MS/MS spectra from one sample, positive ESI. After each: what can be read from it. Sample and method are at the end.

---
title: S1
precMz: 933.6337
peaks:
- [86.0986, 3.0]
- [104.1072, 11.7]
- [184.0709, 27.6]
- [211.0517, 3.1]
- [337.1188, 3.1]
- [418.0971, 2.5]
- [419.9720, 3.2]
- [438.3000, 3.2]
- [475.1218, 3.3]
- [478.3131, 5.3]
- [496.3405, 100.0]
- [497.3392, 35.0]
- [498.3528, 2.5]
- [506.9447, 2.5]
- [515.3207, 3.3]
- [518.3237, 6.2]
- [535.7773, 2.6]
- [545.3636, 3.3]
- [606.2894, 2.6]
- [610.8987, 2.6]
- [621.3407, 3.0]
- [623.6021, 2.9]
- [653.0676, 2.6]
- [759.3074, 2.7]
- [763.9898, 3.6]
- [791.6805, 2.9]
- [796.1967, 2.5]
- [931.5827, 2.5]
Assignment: Tentative composition C52H90N2O10P+. This scan alone may not settle the call. (p = 0.72). RT 6.1 min.
Peaks:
- 104.1072 C5H14NO+
- 184.0709 C5H15NO4P+
- 518.3237 C26H49NO7P+

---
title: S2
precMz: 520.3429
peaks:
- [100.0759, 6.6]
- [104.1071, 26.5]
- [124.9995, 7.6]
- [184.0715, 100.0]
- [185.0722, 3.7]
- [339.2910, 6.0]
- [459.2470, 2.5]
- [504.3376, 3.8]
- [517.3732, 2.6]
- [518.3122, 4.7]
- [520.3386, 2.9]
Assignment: Ion C26H51NO7P+, likely [M+H]+ of C26H50NO7P; structure open. Likely class: Glycerophospholipids. (p = 0.95). RT 6.4 min.
Peaks:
- 100.0759 C5H10NO+
- 104.1071 C5H14NO+
- 124.9995 C2H6O4P+
- 184.0715 C5H15NO4P+
- 520.3386 C26H51NO7P+ precursor

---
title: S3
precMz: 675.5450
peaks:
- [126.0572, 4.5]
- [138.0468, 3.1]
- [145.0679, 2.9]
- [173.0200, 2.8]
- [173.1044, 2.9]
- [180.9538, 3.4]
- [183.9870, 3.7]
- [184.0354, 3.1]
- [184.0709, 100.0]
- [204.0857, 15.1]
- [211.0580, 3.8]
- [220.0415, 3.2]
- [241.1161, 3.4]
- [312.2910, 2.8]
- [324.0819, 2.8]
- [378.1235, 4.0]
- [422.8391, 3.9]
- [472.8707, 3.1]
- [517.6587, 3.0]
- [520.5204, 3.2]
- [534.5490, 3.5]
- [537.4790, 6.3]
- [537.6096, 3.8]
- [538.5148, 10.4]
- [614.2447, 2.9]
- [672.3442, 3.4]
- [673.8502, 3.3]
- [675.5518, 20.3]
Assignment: A weak lead: SM 32:1;O2, C37H75N2O6P, [M+H]+. (p = 0.59). RT 6.6 min.
Peaks:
- 184.0709 C5H15NO4P+
- 538.5148 C34H68NO3+ (loss of C3H8NO3P)

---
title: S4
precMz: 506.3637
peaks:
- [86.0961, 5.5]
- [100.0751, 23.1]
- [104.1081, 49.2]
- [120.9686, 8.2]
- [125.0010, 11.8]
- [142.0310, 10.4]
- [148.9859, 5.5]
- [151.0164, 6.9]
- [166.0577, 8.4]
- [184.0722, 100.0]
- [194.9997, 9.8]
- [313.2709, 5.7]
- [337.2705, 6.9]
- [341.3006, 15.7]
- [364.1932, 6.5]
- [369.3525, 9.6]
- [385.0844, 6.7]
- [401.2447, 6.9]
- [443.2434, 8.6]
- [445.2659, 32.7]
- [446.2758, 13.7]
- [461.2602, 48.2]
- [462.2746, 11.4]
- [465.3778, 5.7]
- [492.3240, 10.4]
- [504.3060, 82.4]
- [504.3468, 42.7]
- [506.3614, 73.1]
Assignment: Ion formula C26H53NO6P+; adduct and structure open. This scan alone may not settle the call. RT 6.6 min.

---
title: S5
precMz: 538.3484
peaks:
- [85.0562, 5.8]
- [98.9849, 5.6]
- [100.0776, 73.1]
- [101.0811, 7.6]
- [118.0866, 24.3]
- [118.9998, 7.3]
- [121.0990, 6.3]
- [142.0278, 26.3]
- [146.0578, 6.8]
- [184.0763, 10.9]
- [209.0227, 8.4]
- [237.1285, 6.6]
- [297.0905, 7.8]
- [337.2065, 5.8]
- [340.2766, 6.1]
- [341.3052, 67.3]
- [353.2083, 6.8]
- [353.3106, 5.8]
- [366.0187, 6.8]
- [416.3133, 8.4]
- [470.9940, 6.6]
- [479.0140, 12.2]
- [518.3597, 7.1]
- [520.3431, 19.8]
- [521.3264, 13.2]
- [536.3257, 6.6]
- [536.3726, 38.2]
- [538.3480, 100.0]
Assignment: Tentative composition C26H53NO8P+. This scan alone may not settle the call. (p = 0.68). RT 6.7 min.
Ranked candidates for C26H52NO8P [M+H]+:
- 27% CCCCCCCCCCCCCCCCCC(=O)OCC(O)COP(=O)(O)OCCNC(=O)CC
- 73% other
Peaks:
- 98.9849 H4O4P+
- 118.0866 C5H12NO2+
- 121.0990 C9H13+
- 146.0578 C9H8NO+
- 184.0763 C12H10NO+
- 237.1285 C17H17O+
- 341.3052 C21H41O3+ (loss of C5H12NO5P)
- 353.2083 C16H34O6P+ (loss of C10H19NO2)
- 520.3431 C26H51NO7P+ (loss of H2O)
- 521.3264 C26H50O8P+ (loss of NH3)
- 538.3480 C26H53NO8P+ precursor

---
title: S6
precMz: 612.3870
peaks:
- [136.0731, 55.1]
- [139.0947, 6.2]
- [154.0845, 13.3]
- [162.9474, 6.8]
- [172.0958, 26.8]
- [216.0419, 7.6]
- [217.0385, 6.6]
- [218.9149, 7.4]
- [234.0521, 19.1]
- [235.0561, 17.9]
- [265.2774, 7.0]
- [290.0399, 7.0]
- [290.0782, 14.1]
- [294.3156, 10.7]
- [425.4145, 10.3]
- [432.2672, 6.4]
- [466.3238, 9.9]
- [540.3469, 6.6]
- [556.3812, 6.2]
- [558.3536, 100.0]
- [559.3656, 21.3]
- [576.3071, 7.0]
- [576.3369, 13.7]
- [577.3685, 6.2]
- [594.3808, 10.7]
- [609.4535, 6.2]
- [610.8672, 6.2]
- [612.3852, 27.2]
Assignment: Tentative formulas, best first: C36H54NO7+, score 0.13. Neutral losses: H2O to 594.3808, 3 H2O to 558.3536. RT 6.7 min.

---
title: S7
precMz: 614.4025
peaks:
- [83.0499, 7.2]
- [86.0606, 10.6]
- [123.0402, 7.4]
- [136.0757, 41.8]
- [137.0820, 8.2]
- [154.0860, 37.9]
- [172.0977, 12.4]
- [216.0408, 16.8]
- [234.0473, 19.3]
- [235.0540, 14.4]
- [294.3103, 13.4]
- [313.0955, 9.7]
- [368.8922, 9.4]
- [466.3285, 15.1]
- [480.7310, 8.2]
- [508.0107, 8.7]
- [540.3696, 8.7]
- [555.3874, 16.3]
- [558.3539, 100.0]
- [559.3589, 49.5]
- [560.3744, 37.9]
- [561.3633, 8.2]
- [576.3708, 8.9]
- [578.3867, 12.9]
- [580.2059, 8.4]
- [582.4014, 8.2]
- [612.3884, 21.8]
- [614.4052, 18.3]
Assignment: Tentative formulas, best first: C36H56NO7+, score 0.19. Neutral losses: 3 H2O to 560.3744. Small ions: 86.0606 C4H8NO+. RT 6.9 min.

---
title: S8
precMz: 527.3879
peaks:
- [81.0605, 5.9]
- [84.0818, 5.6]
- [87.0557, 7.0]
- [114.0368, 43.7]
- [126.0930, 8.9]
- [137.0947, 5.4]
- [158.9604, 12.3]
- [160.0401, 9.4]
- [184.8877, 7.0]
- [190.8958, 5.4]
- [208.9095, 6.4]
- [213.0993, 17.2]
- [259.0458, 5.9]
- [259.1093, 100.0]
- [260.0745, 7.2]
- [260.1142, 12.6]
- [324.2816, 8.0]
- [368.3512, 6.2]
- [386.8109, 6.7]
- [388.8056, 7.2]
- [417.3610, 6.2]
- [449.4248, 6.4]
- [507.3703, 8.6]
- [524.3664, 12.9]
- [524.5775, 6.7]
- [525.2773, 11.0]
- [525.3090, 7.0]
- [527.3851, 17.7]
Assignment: Small ions: 87.0557 C3H7N2O+, 84.0818 C5H10N+. RT 8.5 min.

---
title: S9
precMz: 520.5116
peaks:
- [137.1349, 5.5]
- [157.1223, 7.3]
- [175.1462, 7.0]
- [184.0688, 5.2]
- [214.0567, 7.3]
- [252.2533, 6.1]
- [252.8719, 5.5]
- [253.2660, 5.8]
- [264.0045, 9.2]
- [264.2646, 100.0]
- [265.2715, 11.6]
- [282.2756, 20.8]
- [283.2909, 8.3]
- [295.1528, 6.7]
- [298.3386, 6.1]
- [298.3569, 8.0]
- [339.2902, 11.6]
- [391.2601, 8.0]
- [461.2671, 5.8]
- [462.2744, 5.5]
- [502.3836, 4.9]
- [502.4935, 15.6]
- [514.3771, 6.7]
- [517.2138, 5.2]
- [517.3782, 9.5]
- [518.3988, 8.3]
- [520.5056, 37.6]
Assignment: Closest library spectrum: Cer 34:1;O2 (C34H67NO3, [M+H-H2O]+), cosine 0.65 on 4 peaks; too weak to name it. Tentative formulas, best first: C34H66NO2+, score 0.22. RT 8.6 min.

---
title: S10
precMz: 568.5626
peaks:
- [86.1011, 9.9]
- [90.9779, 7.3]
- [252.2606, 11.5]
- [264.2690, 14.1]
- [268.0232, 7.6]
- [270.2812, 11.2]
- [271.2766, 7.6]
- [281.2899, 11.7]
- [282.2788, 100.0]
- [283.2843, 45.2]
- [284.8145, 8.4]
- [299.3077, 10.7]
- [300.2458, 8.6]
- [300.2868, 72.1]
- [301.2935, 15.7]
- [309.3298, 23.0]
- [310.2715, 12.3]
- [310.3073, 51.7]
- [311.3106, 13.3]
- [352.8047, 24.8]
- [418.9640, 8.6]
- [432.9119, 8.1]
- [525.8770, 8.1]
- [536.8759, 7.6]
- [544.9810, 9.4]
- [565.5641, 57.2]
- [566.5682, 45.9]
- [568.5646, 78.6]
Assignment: Tentative composition C36H74NO3+. (p = 0.66). RT 9.0 min.
Peaks:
- 264.2690 C18H34N+
- 282.2788 C18H36NO+
- 300.2868 C18H38NO2+
- 310.2715 C19H36NO2+
- 310.3073 C20H40NO+
- 568.5646 C36H74NO3+ precursor

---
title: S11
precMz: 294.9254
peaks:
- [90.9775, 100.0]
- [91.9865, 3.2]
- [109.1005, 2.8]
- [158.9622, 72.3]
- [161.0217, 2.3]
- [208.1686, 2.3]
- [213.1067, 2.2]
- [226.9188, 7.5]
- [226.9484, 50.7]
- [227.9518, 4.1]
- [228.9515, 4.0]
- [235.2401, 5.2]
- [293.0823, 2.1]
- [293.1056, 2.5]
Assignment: Reads as inorganic or metal-containing ion. (p = 0.80). RT 10.5 min.

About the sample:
Sample origin: Homo sapiens
Instrument: impact
Extract: ethanol-water (9:1)
Clinical group: healthy
Method: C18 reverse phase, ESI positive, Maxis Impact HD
Material: feces
Time: day 0
Study: Malawi Legume Study
Accession: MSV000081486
